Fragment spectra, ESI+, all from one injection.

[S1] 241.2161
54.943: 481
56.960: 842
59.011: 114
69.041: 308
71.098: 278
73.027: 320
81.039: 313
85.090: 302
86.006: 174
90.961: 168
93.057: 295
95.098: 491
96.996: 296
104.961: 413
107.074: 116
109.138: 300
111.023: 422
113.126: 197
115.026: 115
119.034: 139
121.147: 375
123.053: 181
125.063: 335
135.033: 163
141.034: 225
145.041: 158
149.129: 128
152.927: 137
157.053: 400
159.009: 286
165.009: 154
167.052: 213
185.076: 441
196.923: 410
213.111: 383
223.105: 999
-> Best ion formula, uncertain: C15H29O2+. Much of the strong signal is not assigned to this ion. RT = 183 s

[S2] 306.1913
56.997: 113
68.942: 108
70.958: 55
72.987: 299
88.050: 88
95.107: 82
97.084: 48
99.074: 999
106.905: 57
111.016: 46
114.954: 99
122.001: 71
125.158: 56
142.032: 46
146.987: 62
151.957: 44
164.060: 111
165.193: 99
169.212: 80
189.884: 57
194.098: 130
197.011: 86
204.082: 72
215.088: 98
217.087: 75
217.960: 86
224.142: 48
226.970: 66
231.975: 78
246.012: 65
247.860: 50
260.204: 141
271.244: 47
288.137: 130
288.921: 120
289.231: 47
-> Best ion formula, uncertain: C14H28NO6+. Another ion of the same compound would help confirm this. Much of the strong signal is not assigned to this ion. RT = 184 s

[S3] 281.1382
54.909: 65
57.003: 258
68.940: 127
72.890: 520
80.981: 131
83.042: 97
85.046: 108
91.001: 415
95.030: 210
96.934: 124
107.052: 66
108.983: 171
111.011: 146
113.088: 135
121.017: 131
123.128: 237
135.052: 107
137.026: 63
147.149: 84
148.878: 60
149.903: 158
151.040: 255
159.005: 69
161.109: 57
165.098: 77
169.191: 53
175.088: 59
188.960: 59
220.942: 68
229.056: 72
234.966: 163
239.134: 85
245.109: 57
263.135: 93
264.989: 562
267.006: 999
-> Best ion formula, uncertain: C15H21O5+. Much of the strong signal is not assigned to this ion. RT = 183 s

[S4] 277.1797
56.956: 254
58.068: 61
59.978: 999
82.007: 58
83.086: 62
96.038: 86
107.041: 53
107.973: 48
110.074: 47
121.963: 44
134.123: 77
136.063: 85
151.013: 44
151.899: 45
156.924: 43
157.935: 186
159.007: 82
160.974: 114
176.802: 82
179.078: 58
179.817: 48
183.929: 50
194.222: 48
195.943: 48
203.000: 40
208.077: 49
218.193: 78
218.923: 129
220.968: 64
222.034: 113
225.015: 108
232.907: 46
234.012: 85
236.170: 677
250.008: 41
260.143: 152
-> Best ion formula, uncertain: C17H25O3+. Another ion of the same compound would help confirm this. Much of the strong signal is not assigned to this ion. RT = 183 s

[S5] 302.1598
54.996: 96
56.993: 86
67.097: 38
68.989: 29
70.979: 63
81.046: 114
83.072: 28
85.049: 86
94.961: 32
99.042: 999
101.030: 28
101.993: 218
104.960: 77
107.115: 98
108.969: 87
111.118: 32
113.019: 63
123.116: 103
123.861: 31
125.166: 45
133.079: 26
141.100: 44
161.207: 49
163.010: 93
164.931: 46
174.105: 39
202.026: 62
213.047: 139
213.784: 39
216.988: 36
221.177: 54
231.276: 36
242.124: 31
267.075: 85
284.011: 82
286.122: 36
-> Ion formula C14H24NO6+; adduct and structure open. This scan alone may not settle the call. Much of the strong signal is not assigned to this ion. RT = 183 s

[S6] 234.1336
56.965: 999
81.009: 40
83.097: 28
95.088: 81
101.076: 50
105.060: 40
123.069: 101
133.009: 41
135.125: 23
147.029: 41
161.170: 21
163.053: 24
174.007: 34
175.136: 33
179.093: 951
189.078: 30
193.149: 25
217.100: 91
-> Best ion formula, uncertain: C10H20NO5+. This scan alone may not settle the call. RT = 184 s

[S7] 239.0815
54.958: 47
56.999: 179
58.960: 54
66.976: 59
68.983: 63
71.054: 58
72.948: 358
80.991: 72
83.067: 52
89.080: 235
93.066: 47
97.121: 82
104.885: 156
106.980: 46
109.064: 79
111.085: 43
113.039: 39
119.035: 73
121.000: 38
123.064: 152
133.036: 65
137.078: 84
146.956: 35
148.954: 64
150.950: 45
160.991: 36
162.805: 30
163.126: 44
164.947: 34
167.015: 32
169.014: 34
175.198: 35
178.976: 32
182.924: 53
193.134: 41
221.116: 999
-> Best ion formula, uncertain: C14H11N2O2+. This scan alone may not settle the call. Much of the strong signal is not assigned to this ion. RT = 184 s

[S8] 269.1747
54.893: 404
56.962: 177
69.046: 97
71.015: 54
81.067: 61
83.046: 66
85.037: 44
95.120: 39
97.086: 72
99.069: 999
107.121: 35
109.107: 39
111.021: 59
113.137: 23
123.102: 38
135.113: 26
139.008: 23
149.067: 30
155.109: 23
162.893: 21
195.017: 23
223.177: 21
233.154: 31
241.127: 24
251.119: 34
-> Ion formula C15H25O4+; adduct and structure open. This scan alone may not settle the call. Much of the strong signal is not assigned to this ion. RT = 184 s

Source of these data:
Species: Homo sapiens
Instrument: Orbitrap Eclipse
Method: MS/MS in quadrupole linear ion trap
Material: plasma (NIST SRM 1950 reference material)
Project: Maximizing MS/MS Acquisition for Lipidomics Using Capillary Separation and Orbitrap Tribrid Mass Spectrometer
